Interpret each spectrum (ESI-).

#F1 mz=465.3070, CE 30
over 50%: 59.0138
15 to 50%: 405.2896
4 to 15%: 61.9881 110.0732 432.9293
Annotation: Tentative formulas, best first: C24H41N4O5- (score 0.08, explains 77%). Eluted at 18.2 min.

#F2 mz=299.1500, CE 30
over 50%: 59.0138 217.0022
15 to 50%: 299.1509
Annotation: The ion is C15H23O6-. This ion alone may not settle the call. The spectrum may be mixed. Eluted at 18.2 min.

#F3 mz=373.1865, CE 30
over 50%: 59.0139 [C2H3O2-]
15 to 50%: 87.0087 [C3H3O3-] 141.0179 308.2954 333.3483 373.1891 [C18H29O8- precursor]
Annotation: Tentative composition C18H29O8-. Eluted at 18.2 min.

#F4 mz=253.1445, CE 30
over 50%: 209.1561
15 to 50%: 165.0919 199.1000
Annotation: Ion C14H21O4-, likely [M-H]- of C14H22O4; structure open. The spectrum may be mixed. Eluted at 18.2 min.

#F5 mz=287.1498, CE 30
over 50%: 59.0138 [C2H3O2-]
4 to 15%: 185.9624 203.9738 227.9715 228.9811
Annotation: Tentative composition C14H23O6-. The spectrum may be mixed. Eluted at 18.2 min.

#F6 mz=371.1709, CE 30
over 50%: 59.0138 [C2H3O2-]
15 to 50%: 87.0092 [C3H3O3-] 141.8585
Annotation: Tentative composition C18H27O8-. The spectrum may be mixed. Eluted at 18.2 min.

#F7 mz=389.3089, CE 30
over 50%: 59.0138 [C2H3O2-]
Annotation: Tentative composition C22H45O3S-. This scan alone may not settle the call. Eluted at 18.3 min.

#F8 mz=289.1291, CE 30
over 50%: 59.0138 [C2H3O2-]
4 to 15%: 50.0581 53.0761 60.0171 204.9739 228.9744 289.1295 [C13H21O7- precursor]
Annotation: Tentative composition C13H21O7-. This scan alone may not settle the call. The spectrum may be mixed. Eluted at 18.3 min.

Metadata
Acquired on: Thermo Orbitrap ID-X Tribrid
Preparation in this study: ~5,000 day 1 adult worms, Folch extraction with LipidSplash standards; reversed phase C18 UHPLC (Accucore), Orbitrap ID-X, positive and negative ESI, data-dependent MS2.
Method: negative mode lipidomics, C18
Run type: pooled QC
Run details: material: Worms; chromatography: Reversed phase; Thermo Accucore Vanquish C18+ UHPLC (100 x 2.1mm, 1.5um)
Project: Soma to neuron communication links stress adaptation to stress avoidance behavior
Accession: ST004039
